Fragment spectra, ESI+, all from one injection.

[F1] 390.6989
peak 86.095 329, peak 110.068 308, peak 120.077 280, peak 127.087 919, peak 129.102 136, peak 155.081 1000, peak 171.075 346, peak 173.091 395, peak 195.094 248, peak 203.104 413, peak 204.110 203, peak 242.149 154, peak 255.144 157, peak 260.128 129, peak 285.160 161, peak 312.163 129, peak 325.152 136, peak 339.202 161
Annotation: Low-mass fragments fit 129.102 C6H13N2O+, 86.095 C5H12N+. It comes off at 2.1 min.

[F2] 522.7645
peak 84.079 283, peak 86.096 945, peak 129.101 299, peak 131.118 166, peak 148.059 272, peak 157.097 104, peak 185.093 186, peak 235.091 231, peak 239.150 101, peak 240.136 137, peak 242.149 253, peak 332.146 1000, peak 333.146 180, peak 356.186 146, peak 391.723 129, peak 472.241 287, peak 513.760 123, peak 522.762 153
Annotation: Low-mass fragments fit 86.096 C5H12N+. It comes off at 2.1 min.

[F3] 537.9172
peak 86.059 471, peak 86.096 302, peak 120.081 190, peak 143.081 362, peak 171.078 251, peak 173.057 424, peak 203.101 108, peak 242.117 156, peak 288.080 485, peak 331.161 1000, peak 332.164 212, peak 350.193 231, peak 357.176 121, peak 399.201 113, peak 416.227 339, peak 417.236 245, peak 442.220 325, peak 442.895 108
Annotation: Low-mass fragments fit 120.081 C8H10N+, 86.096 C5H12N+, 86.059 C4H8NO+. It comes off at 2.1 min.

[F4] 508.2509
peak 84.080 160 C5H10N+, peak 86.060 104 C4H8NO+, peak 86.093 109, peak 110.072 357, peak 141.103 94 C7H13N2O+, peak 147.077 88 C5H11N2O3+, peak 148.050 87 C7H6N3O+, peak 155.084 85, peak 156.078 83, peak 169.095 83, peak 171.077 87 C10H9N3+•, peak 227.113 170, peak 288.194 112, peak 322.140 80, peak 344.179 116, peak 391.203 111 C15H29N5O7+•, peak 419.199 136, peak 508.250 1000 C22H34N7O7+ precursor
Annotation: Likely formula C22H33N7O7 ([M+H]+, ion C22H34N7O7+). Class: Polypeptides. This scan alone may not settle the call. (p = 0.90). It comes off at 2.1 min.
Candidates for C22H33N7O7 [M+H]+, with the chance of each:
17% CCC(C)C(NC(=O)CNC(=O)C1CCC(=O)N1)C(=O)NC(Cc1cnc[nH]1)C(=O)NC(C)C(=O)O (in silico)
83% something else

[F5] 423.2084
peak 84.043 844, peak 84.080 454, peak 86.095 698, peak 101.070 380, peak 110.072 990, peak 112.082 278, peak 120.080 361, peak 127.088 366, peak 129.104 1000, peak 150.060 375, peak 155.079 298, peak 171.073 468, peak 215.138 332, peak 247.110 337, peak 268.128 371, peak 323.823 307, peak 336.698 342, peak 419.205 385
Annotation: Low-mass fragments fit 120.080 C8H10N+, 101.070 C4H9N2O+, 86.095 C5H12N+, 84.080 C5H10N+. It comes off at 2.2 min.

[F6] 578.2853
peak 110.068 195, peak 120.047 555 C4H10NOS+, peak 130.086 262 C6H12NO2+, peak 148.042 308 C5H10NO2S+, peak 155.090 197, peak 185.092 346 C8H13N2O3+, peak 229.153 1000 C11H21N2O3+, peak 266.122 244, peak 314.171 593 C14H24N3O5+, peak 331.158 238, peak 332.129 261, peak 350.138 910 C13H24N3O6S+, peak 376.189 713 C16H30N3O5S+, peak 419.719 201, peak 428.215 249, peak 575.284 415, peak 576.296 316, peak 578.284 469 C24H44N5O9S+ precursor
Annotation: Likely formula C24H43N5O9S ([M+H]+, ion C24H44N5O9S+). (p = 0.83). It comes off at 2.2 min.
Candidates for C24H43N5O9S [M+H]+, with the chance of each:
7% CC(C)CC(NC(=O)C1CCCN1C(=O)C(CCS(C)=O)NC(=O)C(NC(=O)C(N)C(C)O)C(C)O)C(=O)O (in silico)
3% CCC(C)C(NC(=O)C1CCCN1C(=O)C(CCS(C)=O)NC(=O)C(NC(=O)C(N)C(C)O)C(C)O)C(=O)O (in silico)
90% something else

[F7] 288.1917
peak 84.044 140 C4H6NO+, peak 86.096 1000 C5H12N+, peak 95.021 83, peak 116.072 93, peak 120.078 325, peak 126.055 76 C6H8NO2+, peak 129.100 90, peak 130.081 86, peak 142.108 74, peak 143.117 74 C7H15N2O+, peak 157.099 86, peak 167.076 69, peak 175.105 124, peak 217.134 90 C13H17N2O+, peak 220.128 86 C8H18N3O4+, peak 225.124 95 C11H17N2O3+, peak 228.178 69, peak 286.119 78
Annotation: Ion formula probably C13H26N3O4+. (p = 0.58). It comes off at 2.2 min.
Candidates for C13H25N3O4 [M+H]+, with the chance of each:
6% Leu-Gly-Val, CC(C)CC(N)C(=O)NCC(=O)NC(C(=O)O)C(C)C
3% Gly-Ile-Val, CCC(C)C(NC(=O)CN)C(=O)NC(C(=O)O)C(C)C
3% CCNC(=O)CCC(NC(=O)C(N)CC(C)C)C(=O)O
3% Ile-Gly-Val, CCC(C)C(N)C(=O)NCC(=O)NC(C(=O)O)C(C)C
85% something else

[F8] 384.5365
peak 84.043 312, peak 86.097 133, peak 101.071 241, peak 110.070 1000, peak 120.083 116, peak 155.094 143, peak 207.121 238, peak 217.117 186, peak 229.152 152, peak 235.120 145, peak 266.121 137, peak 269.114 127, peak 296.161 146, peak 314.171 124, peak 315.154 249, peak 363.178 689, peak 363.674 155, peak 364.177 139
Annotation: Low-mass fragments fit 101.071 C4H9N2O+, 86.097 C5H12N+. It comes off at 2.2 min.

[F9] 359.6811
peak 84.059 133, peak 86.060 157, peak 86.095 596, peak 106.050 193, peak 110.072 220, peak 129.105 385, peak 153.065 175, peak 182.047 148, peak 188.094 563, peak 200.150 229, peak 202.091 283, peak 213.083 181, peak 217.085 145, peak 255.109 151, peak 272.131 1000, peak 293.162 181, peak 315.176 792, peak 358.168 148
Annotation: Low-mass fragments fit 106.050 C3H8NO3+, 86.060 C4H8NO+. It comes off at 2.2 min.

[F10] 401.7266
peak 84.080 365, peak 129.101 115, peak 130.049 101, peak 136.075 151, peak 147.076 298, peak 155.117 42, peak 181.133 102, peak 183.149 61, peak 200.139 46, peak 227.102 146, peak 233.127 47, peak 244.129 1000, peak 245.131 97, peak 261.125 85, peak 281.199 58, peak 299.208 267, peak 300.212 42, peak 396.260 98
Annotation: Low-mass fragments fit 147.076 C5H11N2O3+, 130.049 C5H8NO3+, 84.080 C5H10N+. It comes off at 2.2 min.

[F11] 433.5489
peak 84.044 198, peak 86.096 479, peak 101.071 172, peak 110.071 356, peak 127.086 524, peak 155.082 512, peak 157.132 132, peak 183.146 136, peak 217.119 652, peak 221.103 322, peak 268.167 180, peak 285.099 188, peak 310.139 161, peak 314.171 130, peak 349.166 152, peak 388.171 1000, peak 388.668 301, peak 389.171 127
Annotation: Low-mass fragments fit 101.071 C4H9N2O+, 86.096 C5H12N+, 84.044 C4H6NO+. It comes off at 2.2 min.

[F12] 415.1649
peak 82.063 230, peak 84.044 306 C4H6NO+, peak 86.060 213 C4H8NO+, peak 86.097 373 C5H12N+, peak 110.070 242 C5H8N3+, peak 127.085 236, peak 129.098 414, peak 136.074 192, peak 181.061 224 C8H9N2O3+, peak 221.105 312 C7H17N4O2S+, peak 244.128 283 C10H18N3O4+, peak 247.110 1000 C10H19N2O3S+, peak 249.097 589 C11H13N4O3+, peak 250.107 260 C13H16NO4+, peak 266.116 895 C9H20N3O4S+, peak 267.118 201, peak 321.155 309 C15H21N4O4+, peak 335.185 219 C17H25N3O4+•
Annotation: Likely formula C17H26N4O6S ([M+H]+, ion C17H27N4O6S+). Class: Polypeptides. This scan alone may not settle the call. (p = 0.85). It comes off at 2.2 min.
Candidates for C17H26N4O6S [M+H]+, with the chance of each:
11% CSCCC(NC(=O)C1CCCN1C(=O)CNC(=O)C1CCC(=O)N1)C(=O)O (in silico)
89% something else

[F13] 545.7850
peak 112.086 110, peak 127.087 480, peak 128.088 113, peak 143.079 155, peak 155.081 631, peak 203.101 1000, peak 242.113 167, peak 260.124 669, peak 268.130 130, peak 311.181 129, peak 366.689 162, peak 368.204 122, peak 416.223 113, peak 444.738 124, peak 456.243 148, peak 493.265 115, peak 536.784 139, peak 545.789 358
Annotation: Low-mass fragments fit 127.087 C6H11N2O+. It comes off at 2.2 min.

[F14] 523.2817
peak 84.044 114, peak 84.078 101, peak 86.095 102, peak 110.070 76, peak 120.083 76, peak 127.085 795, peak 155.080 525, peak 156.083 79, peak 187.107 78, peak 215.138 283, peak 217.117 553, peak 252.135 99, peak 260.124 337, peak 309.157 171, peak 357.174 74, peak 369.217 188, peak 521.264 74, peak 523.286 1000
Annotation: Low-mass fragments fit 86.095 C5H12N+, 84.044 C4H6NO+. It comes off at 2.2 min.

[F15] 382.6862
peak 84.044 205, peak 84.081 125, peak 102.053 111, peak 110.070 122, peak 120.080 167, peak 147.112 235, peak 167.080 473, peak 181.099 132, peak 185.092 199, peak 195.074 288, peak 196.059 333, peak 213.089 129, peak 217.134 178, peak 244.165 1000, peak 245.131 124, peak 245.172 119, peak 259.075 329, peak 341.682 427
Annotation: Low-mass fragments fit 147.112 C6H15N2O2+, 120.080 C8H10N+, 84.081 C5H10N+, 84.044 C4H6NO+. It comes off at 2.2 min.

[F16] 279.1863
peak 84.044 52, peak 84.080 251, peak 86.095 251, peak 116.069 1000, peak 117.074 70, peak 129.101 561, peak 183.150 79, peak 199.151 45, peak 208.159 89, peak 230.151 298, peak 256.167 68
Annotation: Ion formula probably C19H23N2+. This scan alone may not settle the call. Much of the strong signal is not assigned to this ion. It comes off at 2.2 min.

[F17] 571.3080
peak 86.094 73, peak 102.055 52 C4H8NO2+, peak 120.080 47 C8H10N+, peak 129.103 41 C6H13N2O+, peak 170.118 41 C9H16NO2+, peak 213.085 61 C9H13N2O4+, peak 215.139 276 C10H19N2O3+, peak 216.147 40, peak 230.113 1000 C9H16N3O4+, peak 231.115 77, peak 243.135 127, peak 245.128 49 C14H17N2O2+, peak 329.182 94, peak 331.158 54, peak 342.200 70, peak 571.313 48 C25H43N6O9+ precursor
Annotation: Ion formula probably C25H43N6O9+. (p = 0.57). It comes off at 2.3 min.
Candidates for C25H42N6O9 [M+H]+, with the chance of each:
29% CCC(C)C(NC(=O)C(N)CCC(=O)O)C(=O)NC(C(=O)N1CCCC1C(=O)NC(CC(N)=O)C(=O)O)C(C)C
71% something else

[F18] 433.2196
peak 84.042 122, peak 84.079 84, peak 86.096 326 C5H12N+, peak 87.098 87, peak 110.070 275 C5H8N3+, peak 120.079 179, peak 129.100 172, peak 143.082 97 C6H11N2O2+, peak 145.096 84 C6H13N2O2+, peak 158.096 97 C11H12N+, peak 181.099 109, peak 217.117 112 C9H17N2O4+, peak 221.099 91, peak 269.122 89 C11H17N4O4+, peak 286.151 137 C11H20N5O4+, peak 388.168 122, peak 388.663 88, peak 433.220 1000 C20H29N6O5+ precursor
Annotation: Likely formula C20H28N6O5 ([M+H]+, ion C20H29N6O5+). This scan alone may not settle the call. (p = 0.89). It comes off at 2.3 min.
Candidates, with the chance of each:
11% N=C(N)NCCCC(NC(=O)C1CCC(=O)N1)C(=O)NC(Cc1ccccc1)C(=O)O as [M+H]+ (in silico)
3% Glu-Arg-Phe, NC(N)=NCCCC(NC(=O)C(N)CCC(=O)O)C(=O)NC(Cc1ccccc1)C(=O)O as [M+H-H2O]+
86% something else

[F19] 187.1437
peak 84.080 765 C5H10N+, peak 85.068 45, peak 86.096 1000 C5H12N+, peak 102.089 45, peak 129.102 291 C6H13N2O+, peak 130.098 46, peak 132.099 61, peak 147.112 175 C6H15N2O2+, peak 187.144 113 C9H19N2O2+ precursor
Annotation: Likely formula C9H18N2O2 ([M+H]+, ion C9H19N2O2+). Class: Carboxylic acids and derivatives. (p = 0.81). It comes off at 2.3 min.

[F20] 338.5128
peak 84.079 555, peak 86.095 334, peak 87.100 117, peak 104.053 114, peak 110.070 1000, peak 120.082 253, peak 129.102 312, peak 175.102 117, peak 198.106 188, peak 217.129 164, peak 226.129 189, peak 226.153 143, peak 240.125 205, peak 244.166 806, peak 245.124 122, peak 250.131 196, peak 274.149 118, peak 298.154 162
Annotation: Low-mass fragments fit 120.082 C8H10N+. It comes off at 2.3 min.

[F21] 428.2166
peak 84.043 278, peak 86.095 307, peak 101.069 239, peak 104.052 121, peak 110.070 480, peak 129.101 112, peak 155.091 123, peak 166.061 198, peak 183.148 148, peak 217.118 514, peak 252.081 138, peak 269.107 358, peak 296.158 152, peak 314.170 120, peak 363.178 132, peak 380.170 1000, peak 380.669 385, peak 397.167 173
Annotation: Low-mass fragments fit 101.069 C4H9N2O+, 86.095 C5H12N+. It comes off at 2.3 min.

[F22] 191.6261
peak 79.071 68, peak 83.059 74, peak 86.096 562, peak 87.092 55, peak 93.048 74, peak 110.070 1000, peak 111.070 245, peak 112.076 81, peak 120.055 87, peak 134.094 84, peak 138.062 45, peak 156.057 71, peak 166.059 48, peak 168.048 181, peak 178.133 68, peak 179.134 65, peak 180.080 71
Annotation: No annotation. It comes off at 2.3 min.

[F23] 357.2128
peak 84.043 412 C4H6NO+, peak 84.079 258 C5H10N+, peak 86.095 1000 C5H12N+, peak 102.054 252, peak 115.085 207, peak 129.102 688 C6H13N2O+, peak 130.049 227 C5H8NO3+, peak 148.059 758 C5H10NO4+, peak 183.151 94, peak 198.125 128, peak 213.147 207 C12H21O3+, peak 226.118 749 C10H16N3O3+, peak 227.143 121 C14H17N3+•, peak 228.172 111, peak 261.142 181 C11H21N2O5+, peak 325.225 75, peak 339.202 266 C16H27N4O4+, peak 342.249 149
Annotation: Likely formula C16H28N4O5 ([M+H]+, ion C16H29N4O5+). (p = 0.87). It comes off at 2.3 min.

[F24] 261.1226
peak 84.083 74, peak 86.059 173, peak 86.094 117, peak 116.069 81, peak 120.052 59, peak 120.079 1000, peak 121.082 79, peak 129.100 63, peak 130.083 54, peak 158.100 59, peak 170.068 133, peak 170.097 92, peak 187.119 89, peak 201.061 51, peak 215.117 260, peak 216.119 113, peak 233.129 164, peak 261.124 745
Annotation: Ion formula C14H17N2O3+; adduct and structure open. This scan alone may not settle the call. It comes off at 2.3 min.

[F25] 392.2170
peak 84.079 224 C5H10N+, peak 86.096 615 C5H12N+, peak 116.069 300 C5H10NO2+, peak 120.080 275 C8H10N+, peak 129.108 130, peak 133.058 158, peak 136.077 142, peak 183.148 1000 C10H19N2O+, peak 184.150 298, peak 211.144 870 C11H19N2O2+, peak 212.146 149, peak 244.127 212 C10H18N3O4+, peak 245.117 136 C15H17O3+, peak 249.155 200, peak 277.153 181 C15H21N2O3+, peak 295.165 232 C15H23N2O4+, peak 324.149 139, peak 392.217 597 C20H30N3O5+ precursor
Annotation: Tentatively Pro-Leu-Tyr, CC(C)CC(NC(=O)C1CCCN1)C(=O)NC(Cc1ccc(O)cc1)C(=O)O or a related isomer (C20H29N3O5, [M+H]+). (p = 0.50). It comes off at 2.3 min.
Candidates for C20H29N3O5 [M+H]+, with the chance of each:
13% Pro-Leu-Tyr, CC(C)CC(NC(=O)C1CCCN1)C(=O)NC(Cc1ccc(O)cc1)C(=O)O
7% Pro-Ile-Tyr, CCC(C)C(NC(=O)C1CCCN1)C(=O)NC(Cc1ccc(O)cc1)C(=O)O
80% something else

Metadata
Species named by the depositors: Homo sapiens
Acquired on: maXis
Study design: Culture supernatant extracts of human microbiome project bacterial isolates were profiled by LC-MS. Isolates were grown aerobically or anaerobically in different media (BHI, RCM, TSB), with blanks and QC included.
Sample: extract: SPE, 100% methanol elution; method: C18 reverse phase, positive ESI, maXis Impact HD; medium: brain heart infusion broth; strain: Klebsiella oxytoca MIT 09-7231; setting: aerobic; material: culture supernatant
Data set: HMP cultures full set
